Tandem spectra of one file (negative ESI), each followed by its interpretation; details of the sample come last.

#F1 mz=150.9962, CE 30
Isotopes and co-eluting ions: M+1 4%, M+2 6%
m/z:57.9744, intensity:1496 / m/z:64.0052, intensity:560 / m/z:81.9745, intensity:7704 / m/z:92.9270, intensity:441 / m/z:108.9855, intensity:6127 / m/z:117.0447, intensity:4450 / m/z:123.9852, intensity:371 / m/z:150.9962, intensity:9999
Likely inorganic or metal-containing ion. (p = 0.80). RT = 0.8 min

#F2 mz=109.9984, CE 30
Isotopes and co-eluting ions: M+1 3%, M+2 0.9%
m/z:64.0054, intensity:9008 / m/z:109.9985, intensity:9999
C3N3O2-; most likely C3HN3O2 as [M-H]-. No structure assigned. RT = 0.8 min

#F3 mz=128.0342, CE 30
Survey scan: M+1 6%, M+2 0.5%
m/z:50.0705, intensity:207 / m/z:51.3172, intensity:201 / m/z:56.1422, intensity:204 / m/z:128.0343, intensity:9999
Ion formula probably C5H6NO3-. A better scan would help confirm this. RT = 0.8 min

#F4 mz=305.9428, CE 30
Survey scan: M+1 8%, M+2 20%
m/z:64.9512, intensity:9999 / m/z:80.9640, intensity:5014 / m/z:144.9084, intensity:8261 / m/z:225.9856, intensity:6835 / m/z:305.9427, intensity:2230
Likely inorganic or metal-containing ion. (p = 0.80). RT = 0.8 min

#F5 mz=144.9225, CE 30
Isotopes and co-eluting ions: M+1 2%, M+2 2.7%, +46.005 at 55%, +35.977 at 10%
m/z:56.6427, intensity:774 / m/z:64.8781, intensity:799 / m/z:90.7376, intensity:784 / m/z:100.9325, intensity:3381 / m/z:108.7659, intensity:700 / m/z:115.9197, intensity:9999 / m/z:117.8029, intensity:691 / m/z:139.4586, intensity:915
Likely inorganic or metal-containing ion. (p = 0.80). RT = 0.8 min

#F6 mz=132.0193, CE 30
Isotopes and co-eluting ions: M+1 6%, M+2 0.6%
m/z:50.0022, intensity:1471, assignment:C3N- (C3H2N2O lost) / m/z:65.0132, intensity:9999, assignment:C3HN2- (C3HNO lost) / m/z:65.9973, intensity:2275, assignment:C3NO- (C3H2N2 lost) / m/z:77.0132, intensity:5454, assignment:C4HN2- (C2HNO lost) / m/z:132.0191, intensity:3462, assignment:C6H2N3O- (precursor)
Ion formula probably C6H2N3O-. (p = 0.83). RT = 0.8 min

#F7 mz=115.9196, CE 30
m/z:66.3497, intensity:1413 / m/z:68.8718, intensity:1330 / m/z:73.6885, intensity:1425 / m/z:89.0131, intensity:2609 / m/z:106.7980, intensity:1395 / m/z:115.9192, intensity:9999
Likely inorganic or metal-containing ion. A better scan would help confirm this. (p = 0.78). RT = 0.8 min

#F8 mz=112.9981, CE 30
m/z:54.9566, intensity:1352 / m/z:68.9945, intensity:2153 / m/z:85.0032, intensity:9999, assignment:C2HN2O2- (CO lost) / m/z:100.0833, intensity:1621 / m/z:112.9980, intensity:7255, assignment:C3HN2O3- (precursor)
Ion formula probably C3HN2O3-. (p = 0.51) The spectrum may be mixed. RT = 0.8 min

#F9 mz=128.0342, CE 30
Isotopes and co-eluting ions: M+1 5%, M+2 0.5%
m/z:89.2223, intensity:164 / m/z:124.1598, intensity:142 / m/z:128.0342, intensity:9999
Ion formula probably C5H6NO3-. A better scan would help confirm this. RT = 0.8 min

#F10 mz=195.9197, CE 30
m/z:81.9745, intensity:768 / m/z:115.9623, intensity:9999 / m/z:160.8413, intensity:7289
Likely inorganic or metal-containing ion. (p = 0.80) The spectrum may be mixed. RT = 0.8 min

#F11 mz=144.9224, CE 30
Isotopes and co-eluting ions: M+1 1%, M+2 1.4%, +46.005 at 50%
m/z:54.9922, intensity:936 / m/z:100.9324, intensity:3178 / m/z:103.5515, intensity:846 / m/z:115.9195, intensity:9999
Likely inorganic or metal-containing ion. A better scan would help confirm this. (p = 0.77). RT = 0.9 min

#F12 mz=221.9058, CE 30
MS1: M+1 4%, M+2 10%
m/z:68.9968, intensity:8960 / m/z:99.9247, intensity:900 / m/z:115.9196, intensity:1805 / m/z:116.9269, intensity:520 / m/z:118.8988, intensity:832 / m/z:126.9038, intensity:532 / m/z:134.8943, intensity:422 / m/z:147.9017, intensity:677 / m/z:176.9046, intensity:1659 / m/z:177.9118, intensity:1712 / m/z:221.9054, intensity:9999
Likely inorganic or metal-containing ion. (p = 0.80). RT = 0.9 min

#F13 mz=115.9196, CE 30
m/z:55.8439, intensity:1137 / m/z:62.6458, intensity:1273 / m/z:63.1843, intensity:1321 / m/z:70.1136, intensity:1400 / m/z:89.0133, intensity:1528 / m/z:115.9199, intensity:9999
Likely inorganic or metal-containing ion. A better scan would help confirm this. (p = 0.78). RT = 0.9 min

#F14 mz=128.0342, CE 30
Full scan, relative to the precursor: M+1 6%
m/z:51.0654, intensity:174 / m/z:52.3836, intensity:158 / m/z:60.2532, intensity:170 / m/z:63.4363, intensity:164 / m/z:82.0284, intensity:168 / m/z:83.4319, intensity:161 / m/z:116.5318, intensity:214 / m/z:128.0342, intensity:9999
Ion formula probably C5H6NO3-. A better scan would help confirm this. RT = 0.9 min

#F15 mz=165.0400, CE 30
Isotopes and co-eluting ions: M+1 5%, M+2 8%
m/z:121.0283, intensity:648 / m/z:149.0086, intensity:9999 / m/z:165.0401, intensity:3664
Ranked ion formulas (unconfirmed): C6H5N4O2-, score 0.24; C6H13OS2-, score 0.16. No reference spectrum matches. RT = 0.9 min

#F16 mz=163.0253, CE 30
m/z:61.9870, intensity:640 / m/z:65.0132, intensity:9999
Ion formula C5H7O6-; adduct and structure open. This ion alone may not settle the call. Some main peaks are unassigned, so the spectrum may be mixed. The spectrum may be mixed. RT = 0.9 min

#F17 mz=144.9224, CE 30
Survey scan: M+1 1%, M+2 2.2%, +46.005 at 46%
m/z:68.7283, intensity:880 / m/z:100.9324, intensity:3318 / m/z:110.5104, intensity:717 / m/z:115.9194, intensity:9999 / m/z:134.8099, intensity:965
Likely inorganic or metal-containing ion. (p = 0.80). RT = 0.9 min

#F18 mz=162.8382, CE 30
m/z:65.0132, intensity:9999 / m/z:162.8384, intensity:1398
Likely inorganic or metal-containing ion. A better scan would help confirm this. (p = 0.78) The spectrum may be mixed. RT = 0.9 min

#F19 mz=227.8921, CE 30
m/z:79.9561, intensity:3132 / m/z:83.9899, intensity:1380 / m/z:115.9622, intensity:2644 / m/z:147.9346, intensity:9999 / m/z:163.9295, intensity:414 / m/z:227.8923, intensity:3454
Likely inorganic or metal-containing ion. (p = 0.80). RT = 0.9 min

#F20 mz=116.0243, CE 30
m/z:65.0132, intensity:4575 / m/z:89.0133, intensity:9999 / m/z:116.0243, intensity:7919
C6H2N3-; most likely C6H3N3 as [M-H]-. No structure assigned. A better scan would help confirm this. (p = 0.74) The spectrum may be mixed. RT = 0.9 min

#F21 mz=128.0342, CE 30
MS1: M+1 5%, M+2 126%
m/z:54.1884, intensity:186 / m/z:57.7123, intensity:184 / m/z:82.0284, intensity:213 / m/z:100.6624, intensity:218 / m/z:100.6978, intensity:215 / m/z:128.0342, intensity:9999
Ion formula probably C5H6NO3-. A better scan would help confirm this. RT = 0.9 min

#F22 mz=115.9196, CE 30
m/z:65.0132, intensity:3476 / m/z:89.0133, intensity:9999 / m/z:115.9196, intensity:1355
Likely inorganic or metal-containing ion. A better scan would help confirm this. (p = 0.76) The spectrum may be mixed. RT = 0.9 min

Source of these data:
Species: Arabidopsis thaliana
Acquired on: Thermo Q Exactive HF hybrid Orbitrap
Preparation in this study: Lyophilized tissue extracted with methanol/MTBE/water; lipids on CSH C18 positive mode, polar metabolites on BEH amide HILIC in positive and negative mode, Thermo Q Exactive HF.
Method: HILIC amide, negative mode
Material: plant tissue
Project: Arabidopsis Nit1 knockout metabolomics
Repository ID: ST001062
